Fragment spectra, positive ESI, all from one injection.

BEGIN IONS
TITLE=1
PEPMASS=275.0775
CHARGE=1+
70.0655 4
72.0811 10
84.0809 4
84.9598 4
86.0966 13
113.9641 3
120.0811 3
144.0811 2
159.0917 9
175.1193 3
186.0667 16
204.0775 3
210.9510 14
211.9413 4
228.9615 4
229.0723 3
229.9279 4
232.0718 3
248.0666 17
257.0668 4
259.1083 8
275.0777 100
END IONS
Ion formula probably C12H11N4O4+. RT 1.2 min.

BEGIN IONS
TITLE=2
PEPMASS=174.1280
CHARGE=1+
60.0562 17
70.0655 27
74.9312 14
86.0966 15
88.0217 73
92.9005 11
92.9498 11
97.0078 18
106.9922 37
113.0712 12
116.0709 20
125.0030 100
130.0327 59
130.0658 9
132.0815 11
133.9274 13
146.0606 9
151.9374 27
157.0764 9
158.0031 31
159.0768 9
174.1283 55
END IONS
Ion formula probably C12H16N+. This spectrum alone may not be enough to confirm it. Some main peaks are unassigned, so the spectrum may be mixed. RT 1.0 min.

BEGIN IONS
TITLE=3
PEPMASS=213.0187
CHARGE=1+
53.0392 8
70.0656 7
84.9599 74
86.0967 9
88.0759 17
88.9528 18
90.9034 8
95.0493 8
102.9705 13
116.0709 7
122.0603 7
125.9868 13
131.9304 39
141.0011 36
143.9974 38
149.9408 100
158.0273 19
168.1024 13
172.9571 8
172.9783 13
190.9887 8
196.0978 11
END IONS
Likely inorganic or metal-containing ion. Confidence 0.80. RT 1.5 min.

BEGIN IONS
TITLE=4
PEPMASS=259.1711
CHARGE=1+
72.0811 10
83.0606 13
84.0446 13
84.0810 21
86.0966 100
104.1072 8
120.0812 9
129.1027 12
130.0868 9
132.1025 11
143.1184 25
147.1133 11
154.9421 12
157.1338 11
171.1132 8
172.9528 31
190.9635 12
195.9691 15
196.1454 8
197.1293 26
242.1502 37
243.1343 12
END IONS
Unknown. RT 0.5 min.

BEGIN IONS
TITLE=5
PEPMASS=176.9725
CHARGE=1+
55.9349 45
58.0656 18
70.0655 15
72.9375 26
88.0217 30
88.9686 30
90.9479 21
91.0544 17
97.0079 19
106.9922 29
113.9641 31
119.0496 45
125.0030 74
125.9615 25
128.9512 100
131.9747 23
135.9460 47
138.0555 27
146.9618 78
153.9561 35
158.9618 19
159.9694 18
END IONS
Likely inorganic or metal-containing ion. Confidence 0.80. RT 0.8 min.

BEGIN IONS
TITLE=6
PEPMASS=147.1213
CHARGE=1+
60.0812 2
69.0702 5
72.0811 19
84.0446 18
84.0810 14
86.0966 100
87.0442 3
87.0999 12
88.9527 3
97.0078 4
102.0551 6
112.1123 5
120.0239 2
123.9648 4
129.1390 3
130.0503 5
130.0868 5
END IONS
The ion is C7H16NO2+. Likely class: Carboxylic acids and derivatives. What was isolated is the M+1 isotope of that ion. Confidence 0.98. RT 0.8 min.

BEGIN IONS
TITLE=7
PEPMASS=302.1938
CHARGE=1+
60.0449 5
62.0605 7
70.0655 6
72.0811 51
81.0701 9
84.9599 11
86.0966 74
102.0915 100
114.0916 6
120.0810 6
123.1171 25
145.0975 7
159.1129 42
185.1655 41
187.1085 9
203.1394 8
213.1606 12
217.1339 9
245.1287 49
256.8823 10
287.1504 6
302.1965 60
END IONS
Ion formula probably C15H28NO5+. Confidence 0.71. RT 0.9 min.
Peaks: m/z 302.1965 precursor; m/z 123.1171 C9H15+; m/z 120.0810 C8H10N+; m/z 114.0916 C6H12NO+; m/z 102.0915 C5H12NO+; m/z 86.0966 C5H12N+; m/z 81.0701 C6H9+; m/z 72.0811 C4H10N+; m/z 70.0655 C4H8N+; m/z 62.0605 C2H8NO+; m/z 60.0449 C2H6NO+

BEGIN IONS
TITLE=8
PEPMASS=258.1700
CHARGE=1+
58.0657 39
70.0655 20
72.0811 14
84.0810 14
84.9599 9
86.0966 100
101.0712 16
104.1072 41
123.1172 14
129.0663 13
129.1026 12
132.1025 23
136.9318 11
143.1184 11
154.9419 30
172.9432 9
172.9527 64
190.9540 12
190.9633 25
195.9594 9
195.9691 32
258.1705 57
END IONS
Ion formula probably C13H24NO4+. This spectrum alone may not be enough to confirm it. Confidence 0.73. RT 0.9 min.
Candidates for C13H23NO4 [M+H]+, with the chance of each: 4-oxo-4-(2,2,6,6-tetramethylpiperidin-4-yl)oxybutanoic acid, CC1(C)CC(OC(=O)CCC(=O)O)CC(C)(C)N1: 28%; COC(=O)CC(=O)OC1CC(C)(C)NC(C)(C)C1: 5%; other: 67%
Peaks: m/z 258.1705 precursor; m/z 132.1025 C6H14NO2+; m/z 123.1172 C9H15+; m/z 104.1072 C5H14NO+; m/z 86.0966 C5H12N+; m/z 84.0810 C5H10N+; m/z 72.0811 C4H10N+; m/z 70.0655 C4H8N+; m/z 58.0657 C3H8N+

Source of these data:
Sample origin: Mus musculus
MS platform: Q Exactive
Sample: material: feces
Dataset: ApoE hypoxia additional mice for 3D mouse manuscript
Keywords: bile acids, murine
